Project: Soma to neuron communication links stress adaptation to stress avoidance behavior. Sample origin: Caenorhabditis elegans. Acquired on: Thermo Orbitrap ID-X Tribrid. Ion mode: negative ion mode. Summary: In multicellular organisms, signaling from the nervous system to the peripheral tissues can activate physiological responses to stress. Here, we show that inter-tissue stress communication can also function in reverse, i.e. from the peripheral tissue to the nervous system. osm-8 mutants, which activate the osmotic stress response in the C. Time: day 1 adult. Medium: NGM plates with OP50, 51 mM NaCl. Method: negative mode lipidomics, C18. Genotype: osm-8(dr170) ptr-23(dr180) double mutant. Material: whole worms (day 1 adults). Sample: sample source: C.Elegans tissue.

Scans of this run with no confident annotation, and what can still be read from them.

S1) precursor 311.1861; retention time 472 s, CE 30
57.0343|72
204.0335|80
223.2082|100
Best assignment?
Tentative composition C17H27O5-. The spectrum may be mixed.

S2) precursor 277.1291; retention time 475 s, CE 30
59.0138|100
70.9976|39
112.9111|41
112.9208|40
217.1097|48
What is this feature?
The ion is C12H21O7-. A better scan would help confirm this. The spectrum may be mixed.

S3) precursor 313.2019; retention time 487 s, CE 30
59.0138|100 "C2H3O2-"
87.0087|21 "C3H3O3-"
91.0221|36
143.0712|31 "C7H11O3- (loss of C10H18O2)"
255.1979|24
282.8547|22
Best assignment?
Tentative composition C17H29O5-. The spectrum may be mixed.

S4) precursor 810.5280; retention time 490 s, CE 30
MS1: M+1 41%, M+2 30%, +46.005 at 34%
275.2027|60
279.1623|52 "C19H21NO-•"
297.3528|46 "C21H45-"
301.2180|100 "C20H29O2-"
Which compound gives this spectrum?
Tentative composition C44H77NO10P-.

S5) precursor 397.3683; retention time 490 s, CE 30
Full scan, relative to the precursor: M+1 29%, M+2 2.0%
53.0171|1
59.0138|1 "C2H3O2-"
69.8787|1
82.0971|1
136.0239|1
256.7911|1
351.3631|11 "C24H47O- (loss of CH2O2)"
374.3127|1
397.3693|100 "C25H49O3- precursor"
What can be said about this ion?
Tentative composition C25H49O3-.

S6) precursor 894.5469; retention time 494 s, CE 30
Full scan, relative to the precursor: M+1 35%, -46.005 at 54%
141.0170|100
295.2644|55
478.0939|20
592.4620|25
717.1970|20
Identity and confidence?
Tentative composition C48H81NO12P-. Another ion of the same compound would help confirm this. Much of the strong signal is not assigned to this ion.

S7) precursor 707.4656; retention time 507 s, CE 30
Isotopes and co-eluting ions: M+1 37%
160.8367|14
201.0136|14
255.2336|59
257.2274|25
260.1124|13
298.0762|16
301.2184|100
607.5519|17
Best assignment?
The ion is C40H68O8P-.

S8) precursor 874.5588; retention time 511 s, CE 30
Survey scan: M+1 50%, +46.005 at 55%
100.9653|15
235.9870|18
257.2304|21
301.2180|100 "C20H29O2-"
303.2348|26
305.2492|75 "C20H33O2-"
814.5319|29
820.8348|17
What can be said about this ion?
A weak lead: PC 40:8, C48H80NO8P, [M+HCOO]-. A better scan would help confirm this.

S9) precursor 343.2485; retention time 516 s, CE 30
50.3901|25
53.8679|24
58.7066|22
59.0140|100 "C2H3O2-"
63.2126|27
97.0658|32 "C6H9O-"
343.2509|58 "C19H35O5- precursor"
What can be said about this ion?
The ion is C19H35O5-. Another ion of the same compound would help confirm this. The spectrum may be mixed.

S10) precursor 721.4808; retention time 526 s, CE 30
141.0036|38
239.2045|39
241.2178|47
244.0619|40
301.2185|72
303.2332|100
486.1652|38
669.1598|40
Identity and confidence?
Tentative composition C41H70O8P-.

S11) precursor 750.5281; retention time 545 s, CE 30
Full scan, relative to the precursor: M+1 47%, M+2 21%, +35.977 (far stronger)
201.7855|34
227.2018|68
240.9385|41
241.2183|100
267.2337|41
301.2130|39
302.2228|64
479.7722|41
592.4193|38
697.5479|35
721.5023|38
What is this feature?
Tentative composition C39H77NO10P-.

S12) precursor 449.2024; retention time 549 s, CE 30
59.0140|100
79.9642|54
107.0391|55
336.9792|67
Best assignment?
Tentative composition C20H33O11-. A better scan would help confirm this. Much of the strong signal is not assigned to this ion. The spectrum may be mixed.

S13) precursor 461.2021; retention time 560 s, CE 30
57.0347|14 "C3H5O-"
59.0137|100 "C2H3O2-"
97.0660|19 "C6H9O-"
113.0604|25 "C6H9O2-"
What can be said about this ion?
The ion is C21H33O11-. A better scan would help confirm this. The spectrum may be mixed.

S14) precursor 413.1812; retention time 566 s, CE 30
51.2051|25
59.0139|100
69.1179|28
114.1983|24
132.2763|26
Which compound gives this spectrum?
Tentative composition C20H29O9-. A better scan would help confirm this. The spectrum may be mixed.

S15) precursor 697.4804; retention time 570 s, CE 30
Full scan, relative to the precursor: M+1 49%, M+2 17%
101.9481|6
238.9279|8
267.2328|39 "C17H31O2-"
279.2332|100 "C18H31O2-"
Best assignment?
Likely formula C39H71O8P ([M-H]-, ion C39H70O8P-). Class: Glycerophospholipids.
Possible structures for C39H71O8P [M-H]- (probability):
  34% CCCCCC=CCC=CCCCCCCCC(=O)OC(COC(=O)CCCCCCCC=CCCCCCCC)COP(=O)(O)OC
  66% not listed

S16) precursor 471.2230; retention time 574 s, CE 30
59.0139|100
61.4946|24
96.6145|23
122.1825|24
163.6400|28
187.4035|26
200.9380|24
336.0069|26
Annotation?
Tentative composition C23H35O10-. Much of the strong signal is not assigned to this ion. The spectrum may be mixed.
